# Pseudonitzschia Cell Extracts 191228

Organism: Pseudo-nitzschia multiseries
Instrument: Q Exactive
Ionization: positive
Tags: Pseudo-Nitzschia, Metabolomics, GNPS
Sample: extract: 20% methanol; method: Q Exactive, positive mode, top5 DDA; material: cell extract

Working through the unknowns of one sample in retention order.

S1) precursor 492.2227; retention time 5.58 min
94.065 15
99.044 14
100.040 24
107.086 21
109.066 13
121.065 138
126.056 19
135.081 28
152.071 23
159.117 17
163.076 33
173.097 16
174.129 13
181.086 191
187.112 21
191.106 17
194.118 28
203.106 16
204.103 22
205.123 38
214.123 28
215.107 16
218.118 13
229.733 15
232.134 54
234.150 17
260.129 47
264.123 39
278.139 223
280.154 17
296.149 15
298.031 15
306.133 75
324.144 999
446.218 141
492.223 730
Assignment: Ion C25H34NO9+, likely [M+H]+ of C25H33NO9; structure open.

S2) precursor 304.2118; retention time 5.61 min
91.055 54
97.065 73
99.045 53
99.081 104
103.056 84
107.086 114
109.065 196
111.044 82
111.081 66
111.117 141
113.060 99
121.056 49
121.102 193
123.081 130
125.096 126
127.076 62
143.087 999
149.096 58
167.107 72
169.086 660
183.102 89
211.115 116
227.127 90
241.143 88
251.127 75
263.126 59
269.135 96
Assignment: Tentative composition C15H30NO5+. This spectrum alone may not be enough to confirm it. Much of the strong signal is not assigned to this ion.

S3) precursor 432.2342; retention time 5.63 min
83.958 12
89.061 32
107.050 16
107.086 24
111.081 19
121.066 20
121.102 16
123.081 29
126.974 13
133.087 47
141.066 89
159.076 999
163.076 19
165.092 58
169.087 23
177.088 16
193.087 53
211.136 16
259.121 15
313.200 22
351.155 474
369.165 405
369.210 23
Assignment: Small ions: 165.092 C10H13O2+, 159.076 C6H11N2O3+. No formula scored well. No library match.

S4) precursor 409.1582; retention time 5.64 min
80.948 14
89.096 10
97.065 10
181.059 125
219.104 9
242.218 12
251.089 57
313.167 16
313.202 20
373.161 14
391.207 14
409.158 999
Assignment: Tentative composition C17H26N2NaO8+. Another ion of the same compound would help confirm this. Confidence 0.72.
Peak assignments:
m/z 89.096 C5H13O+
m/z 97.065 C6H9O+
m/z 181.059 C6H10N2NaO3+
m/z 373.161 C16H25N2O8+
m/z 409.158 C17H26N2NaO8+ precursor

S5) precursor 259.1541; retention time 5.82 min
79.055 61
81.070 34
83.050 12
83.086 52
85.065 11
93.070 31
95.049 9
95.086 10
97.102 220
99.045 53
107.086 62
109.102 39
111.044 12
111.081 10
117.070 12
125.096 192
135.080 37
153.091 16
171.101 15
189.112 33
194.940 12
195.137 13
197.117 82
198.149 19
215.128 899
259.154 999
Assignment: [M+H]+ of C13H22O5; best candidate, uncertain: 1,4,7-trioxacyclohexadecane-8,16-dione, O=C1CCCCCCCC(=O)OCCOCCO1. Confidence 0.55.
Peak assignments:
m/z 79.055 C6H7+
m/z 83.086 C6H11+
m/z 97.102 C7H13+
m/z 99.045 C5H7O2+
m/z 107.086 C8H11+
m/z 109.102 C8H13+
m/z 125.096 C8H13O+
m/z 135.080 C9H11O+
m/z 197.117 C11H17O3+
m/z 215.128 C11H19O4+
m/z 259.154 C13H23O5+ precursor
Chance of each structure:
1,4,7-trioxacyclohexadecane-8,16-dione, O=C1CCCCCCCC(=O)OCCOCCO1 as [M+H]+ (55%)
9-[2-(2-hydroxyethoxy)ethoxy]-9-oxononanoic acid, O=C(O)CCCCCCCC(=O)OCCOCCO as [M+H-H2O]+ (5%)
bis(2-hydroxyethyl) nonanedioate, O=C(CCCCCCCC(=O)OCCO)OCCO as [M+H-H2O]+ (4%)
not listed (36%)

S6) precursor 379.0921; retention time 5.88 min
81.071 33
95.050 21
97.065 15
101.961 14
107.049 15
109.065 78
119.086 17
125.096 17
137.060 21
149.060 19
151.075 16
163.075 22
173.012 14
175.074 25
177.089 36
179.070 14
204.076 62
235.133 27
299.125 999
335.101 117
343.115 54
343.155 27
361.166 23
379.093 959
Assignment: Mass differences fit HPO3 to 299.125. Small ions: 109.065 C7H9O+. No formula scored well. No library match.

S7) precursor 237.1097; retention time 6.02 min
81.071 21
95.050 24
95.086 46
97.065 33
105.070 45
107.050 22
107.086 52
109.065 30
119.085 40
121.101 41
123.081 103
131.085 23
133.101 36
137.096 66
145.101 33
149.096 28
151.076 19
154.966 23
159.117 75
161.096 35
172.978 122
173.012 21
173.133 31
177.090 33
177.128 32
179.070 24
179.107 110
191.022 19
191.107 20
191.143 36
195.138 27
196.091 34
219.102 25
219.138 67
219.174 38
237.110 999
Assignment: Ion C11H18NaO4+, likely [M+Na]+ of C11H18O4; structure open. Another ion of the same compound would help confirm this. Confidence 0.86.
Peak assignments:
m/z 81.071 C6H9+
m/z 95.050 C6H7O+
m/z 95.086 C7H11+
m/z 97.065 C6H9O+
m/z 105.070 C8H9+
m/z 107.050 C7H7O+
m/z 107.086 C8H11+
m/z 109.065 C7H9O+
m/z 119.085 C9H11+
m/z 121.101 C9H13+
m/z 123.081 C8H11O+
m/z 131.085 C10H11+
m/z 133.101 C10H13+
m/z 137.096 C9H13O+
m/z 145.101 C11H13+
m/z 149.096 C10H13O+
m/z 151.076 C9H11O2+
m/z 161.096 C11H13O+
m/z 179.107 C11H15O2+
m/z 237.110 C11H18NaO4+ precursor

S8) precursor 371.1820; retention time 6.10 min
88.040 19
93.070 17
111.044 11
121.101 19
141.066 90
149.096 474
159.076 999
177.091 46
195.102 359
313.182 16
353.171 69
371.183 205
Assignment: Ion C17H27N2O7+, likely [M+H]+ of C17H26N2O7; structure open. Confidence 0.71.
Peak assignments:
m/z 141.066 C6H9N2O2+
m/z 149.096 C10H13O+
m/z 159.076 C6H11N2O3+
m/z 177.091 C11H13O2+
m/z 195.102 C11H15O3+
m/z 353.171 C17H25N2O6+
m/z 371.183 C17H27N2O7+ precursor
